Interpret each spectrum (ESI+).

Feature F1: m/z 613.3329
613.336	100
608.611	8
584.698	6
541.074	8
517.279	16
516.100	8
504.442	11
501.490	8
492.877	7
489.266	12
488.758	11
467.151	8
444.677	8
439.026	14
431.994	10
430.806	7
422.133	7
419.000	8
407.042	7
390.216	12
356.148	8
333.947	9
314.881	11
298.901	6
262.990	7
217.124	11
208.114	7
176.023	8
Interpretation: Tentative composition C33H50NaO9+. Another ion of the same compound would help confirm this. Eluted at 170 s.

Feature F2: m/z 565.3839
565.382	100	C31H53N2O7+ (precursor)
548.373	18
547.370	46	C31H51N2O6+ (H2O lost)
542.948	6
530.360	17
529.365	40	C31H49N2O5+ (2 H2O lost)
524.026	7
512.357	20	C28H50NO7+ (C3H3N lost)
511.358	38
499.043	7
492.839	9
490.808	6
407.073	7
388.991	6
338.260	11
337.249	34	C19H33N2O3+
320.245	6	C16H34NO5+
319.220	6
295.202	9	C16H27N2O3+
229.157	7	C11H21N2O3+
227.146	10
225.160	7	C12H21N2O2+
197.130	6	C10H17N2O2+
193.004	6
185.133	6	C14H17+
175.109	35	C7H15N2O3+
164.124	6
137.027	7
Interpretation: Likely formula C31H52N2O7 ([M+H]+, ion C31H53N2O7+). Likely class: Steroids and steroid derivatives. Estimated probability 0.71. Eluted at 243 s.
Candidates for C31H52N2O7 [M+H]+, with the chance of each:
CC(=O)NC(CCCNC(=O)CCC(C)C1CCC2C3C(O)CC4CC(O)CCC4(C)C3CC(O)C12C)C(=O)O 32%
CC(=O)NC(CCCNC(=O)CCC(C)C1CCC2C3C(O)C(O)C4CC(O)CCC4(C)C3CCC12C)C(=O)O 31%
none of these 37%

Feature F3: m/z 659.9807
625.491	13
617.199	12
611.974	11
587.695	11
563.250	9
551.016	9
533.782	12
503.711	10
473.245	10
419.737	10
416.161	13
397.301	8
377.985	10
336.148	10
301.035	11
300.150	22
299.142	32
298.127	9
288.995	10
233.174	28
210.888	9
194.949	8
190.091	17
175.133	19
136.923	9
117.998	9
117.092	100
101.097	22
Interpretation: Precursor loses CH4S to 611.974. Small ions: 117.092 C6H13O2+, 101.097 C6H13O+. No formula scored well. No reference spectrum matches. Eluted at 307 s.

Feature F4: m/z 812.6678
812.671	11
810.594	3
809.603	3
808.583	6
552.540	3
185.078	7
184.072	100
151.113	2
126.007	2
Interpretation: Tentative composition C47H92N2O6P+. The selected precursor is its M+1 isotope peak. Estimated probability 0.65. Eluted at 417 s.

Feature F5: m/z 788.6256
788.618	12	C44H87NO8P+ (precursor)
786.638	4
785.660	8
785.569	2
785.516	2
713.749	3
675.416	2
604.310	2
437.207	2
433.237	2
186.078	6
185.078	2
184.073	100	C5H15NO4P+
184.009	2
166.064	4
125.001	9	C2H6O4P+
86.098	2
Interpretation: Likely the lipid PC 36:1 (C44H86NO8P, [M+H]+). Estimated probability 0.80. Eluted at 418 s.

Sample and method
Sample origin: Homo sapiens
MS platform: impact
This injection: method: C18 reverse phase, ESI positive, Maxis Impact HD; time: day 12; material: feces; clinical group: healthy; extract: ethanol-water (9:1)
Dataset: Malawi Legume Study
